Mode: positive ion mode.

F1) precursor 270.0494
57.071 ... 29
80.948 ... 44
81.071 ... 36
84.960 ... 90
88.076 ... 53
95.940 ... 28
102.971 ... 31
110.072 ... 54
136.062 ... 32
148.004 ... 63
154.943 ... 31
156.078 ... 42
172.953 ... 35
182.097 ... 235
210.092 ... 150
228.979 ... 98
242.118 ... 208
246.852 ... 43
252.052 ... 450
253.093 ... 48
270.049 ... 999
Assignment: Small ions: 156.078 C6H10N3O2+, 136.062 C5H6N5+, 110.072 C5H8N3+, 88.076 C4H10NO+. Formula: undetermined. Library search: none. It comes off at 0.3 min.

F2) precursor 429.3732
57.071 ... 86 [C4H9+]
69.071 ... 63 [C5H9+]
71.086 ... 66 [C5H11+]
80.949 ... 193
81.070 ... 133 [C6H9+]
82.095 ... 85
83.086 ... 91 [C6H11+]
85.101 ... 76 [C6H13+]
91.889 ... 61
95.086 ... 156 [C7H11+]
97.102 ... 77 [C7H13+]
107.086 ... 93 [C8H11+]
109.102 ... 131 [C8H13+]
123.117 ... 85 [C9H15+]
133.102 ... 70 [C10H13+]
135.117 ... 79 [C10H15+]
145.101 ... 90 [C11H13+]
159.117 ... 67 [C12H15+]
393.353 ... 88 [C29H45+ (2 H2O lost)]
411.362 ... 206 [C29H47O+ (H2O lost)]
429.373 ... 999 [C29H49O2+ (precursor)]
Assignment: Ion C29H49O2+, likely [M+H]+ of C29H48O2; structure open. It comes off at 1.7 min.
Candidates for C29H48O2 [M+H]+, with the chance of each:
- CCC(CCC(C)C1CCC2C3C(=O)C=C4CC(O)CCC4(C)C3CCC12C)C(C)C, p=0.38
- CCC(CCC(C)C1CCC2C3C(C=O)=C4CC(O)CCC4(C)C3CCC12C)C(C)C, p=0.08
- CC(C)CCCC(C)C1CCC2(C)C3C(=O)CC4C(C)C(O)CCC45CC35CCC12C, p=0.07
- CC(C)C(C)CCCC(C)C1CCC2C3CC=C4CC(=O)C(O)CC4(C)C3CCC12C, p=0.06
- other, p=0.41

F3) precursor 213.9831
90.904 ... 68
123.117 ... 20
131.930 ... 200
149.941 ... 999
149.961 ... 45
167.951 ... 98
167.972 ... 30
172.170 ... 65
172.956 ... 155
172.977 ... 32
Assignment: Reads as inorganic or metal-containing ion. It comes off at 2.3 min.

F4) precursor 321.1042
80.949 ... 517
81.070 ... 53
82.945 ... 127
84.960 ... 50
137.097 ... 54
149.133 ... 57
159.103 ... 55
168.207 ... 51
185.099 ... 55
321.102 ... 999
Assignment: Small ions: 81.070 C6H9+. Formula: undetermined. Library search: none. It comes off at 2.9 min.

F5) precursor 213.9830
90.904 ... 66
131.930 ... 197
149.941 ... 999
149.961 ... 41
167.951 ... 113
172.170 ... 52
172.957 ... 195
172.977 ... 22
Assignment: Reads as inorganic or metal-containing ion. It comes off at 3.1 min.

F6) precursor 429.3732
69.071 ... 126 [C5H9+]
71.086 ... 104 [C5H11+]
73.029 ... 205 [C3H5O2+]
80.948 ... 377
81.070 ... 131 [C6H9+]
82.946 ... 85
89.060 ... 236
95.086 ... 191 [C7H11+]
97.101 ... 83 [C7H13+]
107.086 ... 68 [C8H11+]
109.102 ... 146 [C8H13+]
121.102 ... 73 [C9H13+]
131.086 ... 64 [C10H11+]
133.086 ... 121
135.117 ... 93 [C10H15+]
135.127 ... 66
137.132 ... 65 [C10H17+]
145.101 ... 77 [C11H13+]
147.117 ... 72 [C11H15+]
157.101 ... 66
163.149 ... 66 [C12H19+]
175.111 ... 82 [C12H15O+]
177.164 ... 59 [C13H21+]
197.134 ... 68
211.149 ... 67 [C16H19+]
393.350 ... 108
411.363 ... 226 [C29H47O+ (H2O lost)]
429.373 ... 999 [C29H49O2+ (precursor)]
Assignment: Ion C29H49O2+, likely [M+H]+ of C29H48O2; structure open. It comes off at 3.2 min.
Candidates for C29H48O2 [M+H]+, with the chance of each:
- Stigmastane-3,6-dione, CCC(CCC(C)C1CCC2C3CC(=O)C4CC(=O)CCC4(C)C3CCC12C)C(C)C, p=0.21
- CCC(CCC(C)C1CCC2C3C(C=O)=C4CC(O)CCC4(C)C3CCC12C)C(C)C, p=0.10
- CCC(CCC(C)C1CCC2C3C(=O)C=C4CC(O)CCC4(C)C3CCC12C)C(C)C, p=0.08
- 1alpha-Hydroxyvitamin D5, C=C1C(=CC=C2CCCC3(C)C2CCC3C(C)CCC(CC)C(C)C)CC(O)CC1O, p=0.07
- CC(C)C(C)CCCC(C)C1CCC2C3CC=C4CC(=O)C(O)CC4(C)C3CCC12C, p=0.05
- other, p=0.49

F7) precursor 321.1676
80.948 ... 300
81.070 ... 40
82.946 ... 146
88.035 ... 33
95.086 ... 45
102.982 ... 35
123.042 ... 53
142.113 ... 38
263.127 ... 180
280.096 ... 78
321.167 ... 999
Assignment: Small ions: 95.086 C7H11+, 81.070 C6H9+. Formula: undetermined. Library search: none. It comes off at 3.3 min.

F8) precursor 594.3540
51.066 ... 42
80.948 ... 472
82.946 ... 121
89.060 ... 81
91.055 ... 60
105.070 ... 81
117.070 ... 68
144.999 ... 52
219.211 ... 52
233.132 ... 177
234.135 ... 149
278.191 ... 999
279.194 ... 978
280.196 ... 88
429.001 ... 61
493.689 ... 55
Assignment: Small ions: 117.070 C9H9+, 105.070 C8H9+, 91.055 C7H7+, 89.060 C4H9O2+. Formula: undetermined. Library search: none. It comes off at 3.7 min.

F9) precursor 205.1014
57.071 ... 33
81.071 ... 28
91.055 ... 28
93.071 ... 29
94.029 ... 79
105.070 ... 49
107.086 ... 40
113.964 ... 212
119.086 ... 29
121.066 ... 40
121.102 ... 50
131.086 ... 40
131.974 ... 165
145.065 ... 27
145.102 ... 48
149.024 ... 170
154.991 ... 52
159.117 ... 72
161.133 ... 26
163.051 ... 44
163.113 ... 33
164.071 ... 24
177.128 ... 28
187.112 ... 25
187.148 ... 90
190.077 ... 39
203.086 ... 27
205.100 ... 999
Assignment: Small ions: 81.071 C6H9+. Formula: undetermined. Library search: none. It comes off at 3.7 min.

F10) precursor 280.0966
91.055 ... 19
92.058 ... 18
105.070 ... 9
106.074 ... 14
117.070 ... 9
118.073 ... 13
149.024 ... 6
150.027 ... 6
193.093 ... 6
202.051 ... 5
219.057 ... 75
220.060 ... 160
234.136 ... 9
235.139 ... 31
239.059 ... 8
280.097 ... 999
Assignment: Best ion formula, uncertain: C18H16OP+. The selected precursor is its M+1 isotope peak. It comes off at 3.8 min.

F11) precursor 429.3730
57.071 ... 62 [C4H9+]
69.071 ... 113 [C5H9+]
71.086 ... 86 [C5H11+]
80.949 ... 384
81.071 ... 136 [C6H9+]
82.946 ... 86
83.086 ... 85 [C6H11+]
85.102 ... 63 [C6H13+]
93.070 ... 57 [C7H9+]
95.086 ... 175 [C7H11+]
97.102 ... 55 [C7H13+]
102.880 ... 49
107.086 ... 62 [C8H11+]
109.102 ... 116 [C8H13+]
121.101 ... 76 [C9H13+]
123.117 ... 61 [C9H15+]
142.025 ... 51
151.147 ... 55
159.117 ... 67 [C12H15+]
176.193 ... 48
179.878 ... 52
196.881 ... 51
360.790 ... 112
393.353 ... 58 [C29H45+ (2 H2O lost)]
411.361 ... 202
429.372 ... 999 [C29H49O2+ (precursor)]
Assignment: Ion C29H49O2+, likely [M+H]+ of C29H48O2; structure open. Class: Steroids and steroid derivatives. It comes off at 3.9 min.
Candidates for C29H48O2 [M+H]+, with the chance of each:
- CCC(CCC(C)C1CCC2C3C(=O)C=C4CC(O)CCC4(C)C3CCC12C)C(C)C, p=0.38
- CCC(CCC(C)C1CCC2C3C(C=O)=C4CC(O)CCC4(C)C3CCC12C)C(C)C, p=0.08
- CC(C)CCCC(C)C1CCC2(C)C3C(=O)CC4C(C)C(O)CCC45CC35CCC12C, p=0.07
- CC(C)C(C)CCCC(C)C1CCC2C3CC=C4CC(=O)C(O)CC4(C)C3CCC12C, p=0.06
- other, p=0.41

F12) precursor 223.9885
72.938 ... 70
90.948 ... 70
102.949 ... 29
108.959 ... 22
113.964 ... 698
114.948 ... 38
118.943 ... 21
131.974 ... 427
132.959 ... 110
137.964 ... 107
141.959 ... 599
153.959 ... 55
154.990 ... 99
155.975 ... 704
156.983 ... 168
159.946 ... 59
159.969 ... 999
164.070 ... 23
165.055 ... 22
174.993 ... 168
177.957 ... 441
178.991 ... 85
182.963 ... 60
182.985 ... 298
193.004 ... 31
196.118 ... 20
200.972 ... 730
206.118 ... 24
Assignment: Reads as inorganic or metal-containing ion. It comes off at 4.1 min.

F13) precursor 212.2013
55.055 ... 134 [C4H7+ (C9H19NO lost)]
60.045 ... 231 [C2H6NO+ (C11H20 lost)]
69.071 ... 215 [C5H9+ (C8H17NO lost)]
70.066 ... 471 [C4H8N+ (C9H18O lost)]
71.069 ... 228
72.045 ... 188 [C3H6NO+ (C10H20 lost)]
83.086 ... 323 [C6H11+ (C7H15NO lost)]
86.097 ... 638 [C5H12N+ (C8H14O lost)]
87.100 ... 480
88.953 ... 527
91.055 ... 87 [C7H7+ (C6H19NO lost)]
95.086 ... 105 [C7H11+ (C6H15NO lost)]
97.102 ... 349 [C7H13+ (C6H13NO lost)]
98.061 ... 197 [C5H8NO+ (C8H18 lost)]
99.064 ... 104
106.963 ... 169
124.974 ... 198
129.979 ... 92
139.131 ... 94
147.945 ... 273
147.990 ... 417
149.133 ... 191 [C11H17+ (C2H9NO lost)]
167.143 ... 131 [C11H19O+ (C2H7N lost)]
170.154 ... 220 [C10H20NO+ (C3H6 lost)]
170.190 ... 999 [C11H24N+ (C2H2O lost)]
171.113 ... 368
184.153 ... 277
212.201 ... 562 [C13H26NO+ (precursor)]
Assignment: Ion C13H26NO+, likely [M+H]+ of C13H25NO; structure open. It comes off at 4.5 min.
Candidates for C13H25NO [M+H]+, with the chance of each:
- N-undec-10-enylacetamide, C=CCCCCCCCCCNC(C)=O, p=0.42
- other, p=0.58

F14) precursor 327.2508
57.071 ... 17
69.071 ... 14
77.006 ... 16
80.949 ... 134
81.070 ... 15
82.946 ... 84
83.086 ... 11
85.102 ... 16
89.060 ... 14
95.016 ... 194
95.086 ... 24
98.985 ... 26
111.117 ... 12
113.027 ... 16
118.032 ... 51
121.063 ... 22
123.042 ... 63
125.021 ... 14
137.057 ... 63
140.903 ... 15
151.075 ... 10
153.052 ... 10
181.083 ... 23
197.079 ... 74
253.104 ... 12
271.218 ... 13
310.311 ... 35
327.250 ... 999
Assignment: Small ions: 111.117 C8H15+, 95.086 C7H11+, 89.060 C4H9O2+, 85.102 C6H13+, 83.086 C6H11+, 81.070 C6H9+, 69.071 C5H9+, 57.071 C4H9+. Formula: undetermined. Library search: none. It comes off at 5.3 min.

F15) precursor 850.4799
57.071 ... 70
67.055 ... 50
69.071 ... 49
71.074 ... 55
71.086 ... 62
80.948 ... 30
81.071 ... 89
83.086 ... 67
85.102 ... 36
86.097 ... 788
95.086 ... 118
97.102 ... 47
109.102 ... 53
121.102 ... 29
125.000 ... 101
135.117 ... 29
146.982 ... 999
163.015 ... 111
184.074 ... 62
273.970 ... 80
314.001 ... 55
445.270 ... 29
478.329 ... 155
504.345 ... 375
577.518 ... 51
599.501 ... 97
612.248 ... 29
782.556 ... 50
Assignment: Small ions: 109.102 C8H13+, 95.086 C7H11+, 86.097 C5H12N+, 83.086 C6H11+, 81.071 C6H9+, 71.086 C5H11+, 67.055 C5H7+. Formula: undetermined. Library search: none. It comes off at 5.5 min.

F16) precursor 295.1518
57.071 ... 18
69.071 ... 16
80.948 ... 208
90.977 ... 255
95.086 ... 29
99.044 ... 18
109.102 ... 34 [C8H13+ (C6H11NaO5 lost)]
123.042 ... 405 [C5H8NaO2+ (C9H16O3 lost)]
123.081 ... 40 [C8H11O+ (C6H13NaO4 lost)]
133.065 ... 16
137.057 ... 68 [C6H10NaO2+ (C8H14O3 lost)]
137.096 ... 22
158.964 ... 32
163.073 ... 26
165.089 ... 20
177.089 ... 49 [C9H14NaO2+ (C5H10O3 lost)]
179.068 ... 326 [C8H12NaO3+ (C6H12O2 lost)]
179.104 ... 53 [C9H16NaO2+ (C5H8O3 lost)]
181.084 ... 87 [C8H14NaO3+ (C6H10O2 lost)]
195.099 ... 329 [C9H16NaO3+ (C5H8O2 lost)]
207.100 ... 50 [C10H16NaO3+ (C4H8O2 lost)]
219.057 ... 20
221.115 ... 62 [C11H18NaO3+ (C3H6O2 lost)]
223.094 ... 30
235.130 ... 75 [C12H20NaO3+ (C2H4O2 lost)]
237.110 ... 770 [C11H18NaO4+ (C3H6O lost)]
254.043 ... 22
295.152 ... 999 [C14H24NaO5+ (precursor)]
Assignment: Best ion formula, uncertain: C14H24NaO5+. It comes off at 5.7 min.

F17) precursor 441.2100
80.948 ... 282
82.945 ... 50
90.977 ... 98
121.063 ... 148 [C6H10NaO+]
123.042 ... 999 [C5H8NaO2+]
137.058 ... 361 [C6H10NaO2+]
153.052 ... 48 [C6H10NaO3+]
163.073 ... 62 [C8H12NaO2+]
165.052 ... 54 [C7H10NaO3+]
177.089 ... 98 [C9H14NaO2+]
179.068 ... 206 [C8H12NaO3+]
181.084 ... 189 [C8H14NaO3+]
193.084 ... 172 [C9H14NaO3+]
195.100 ... 72 [C9H16NaO3+]
197.078 ... 175 [C8H14NaO4+]
209.079 ... 79 [C9H14NaO4+]
219.099 ... 51 [C11H16NaO3+]
223.094 ... 59 [C10H16NaO4+]
235.095 ... 48 [C11H16NaO4+]
235.131 ... 67 [C12H20NaO3+]
237.110 ... 330 [C11H18NaO4+]
251.126 ... 286 [C12H20NaO4+ (C8H14O5 lost)]
253.104 ... 136
253.142 ... 63 [C12H22NaO4+ (C8H12O5 lost)]
293.137 ... 50 [C14H22NaO5+ (C6H12O4 lost)]
311.146 ... 198
315.191 ... 60
367.170 ... 84
Assignment: Ion C20H34NaO9+, likely [M+Na]+ of C20H34O9; structure open. It comes off at 5.9 min.

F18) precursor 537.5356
281.295 ... 314 [C18H37N2+]
282.279 ... 999 [C18H36NO+]
299.306 ... 223 [C18H39N2O+]
537.534 ... 55 [C34H69N2O2+ (precursor)]
Assignment: Likely N-[2-(hexadecanoylamino)ethyl]hexadecanamide, CCCCCCCCCCCCCCCC(=O)NCCNC(=O)CCCCCCCCCCCCCCC or a close isomer (C34H68N2O2, [M+H]+). It comes off at 6.0 min.
Candidates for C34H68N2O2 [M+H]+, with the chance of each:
- N-[2-(hexadecanoylamino)ethyl]hexadecanamide, CCCCCCCCCCCCCCCC(=O)NCCNC(=O)CCCCCCCCCCCCCCC, p=0.73
- 2-hexyl-N-[2-(2-hexyldecanoylamino)ethyl]decanamide, CCCCCCCCC(CCCCCC)C(=O)NCCNC(=O)C(CCCCCC)CCCCCCCC, p=0.04
- other, p=0.23

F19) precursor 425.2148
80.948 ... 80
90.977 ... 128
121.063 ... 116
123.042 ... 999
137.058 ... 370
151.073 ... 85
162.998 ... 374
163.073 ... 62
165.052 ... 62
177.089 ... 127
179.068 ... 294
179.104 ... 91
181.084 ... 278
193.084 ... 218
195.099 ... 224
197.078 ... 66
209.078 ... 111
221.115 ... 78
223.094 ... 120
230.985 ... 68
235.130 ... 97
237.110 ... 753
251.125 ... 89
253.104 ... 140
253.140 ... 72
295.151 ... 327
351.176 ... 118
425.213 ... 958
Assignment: Formula: undetermined. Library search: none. It comes off at 6.9 min.

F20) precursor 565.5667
90.977 ... 25
123.042 ... 32
281.295 ... 348
282.279 ... 999 [C18H36NO+]
299.306 ... 204 [C18H39N2O+]
309.326 ... 291 [C20H41N2+]
310.310 ... 958 [C20H40NO+]
327.337 ... 194 [C20H43N2O+]
565.567 ... 133 [C36H73N2O2+ (precursor)]
Assignment: [M+H]+ of C36H72N2O2; a weak lead is N-[2-(hexadecanoylamino)ethyl]octadecanamide, CCCCCCCCCCCCCCCCCC(=O)NCCNC(=O)CCCCCCCCCCCCCCC or something close to it. Class: Fatty Acyls. It comes off at 7.5 min.
Candidates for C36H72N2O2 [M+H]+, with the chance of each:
- N-[2-(hexadecanoylamino)ethyl]octadecanamide, CCCCCCCCCCCCCCCCCC(=O)NCCNC(=O)CCCCCCCCCCCCCCC, p=0.43
- other, p=0.57

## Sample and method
Acquired on: Q Exactive
Preparation in this study: Fecal extracts and synthetic bile acid standards analysed by LC-MS/MS on a Q Exactive; some samples spiked with standards at 0.3 uM.
This injection: material: phenylalanine-conjugated bile acid standard; run type: standard
Project: ApoE KO additional experiments with bile acids
Repository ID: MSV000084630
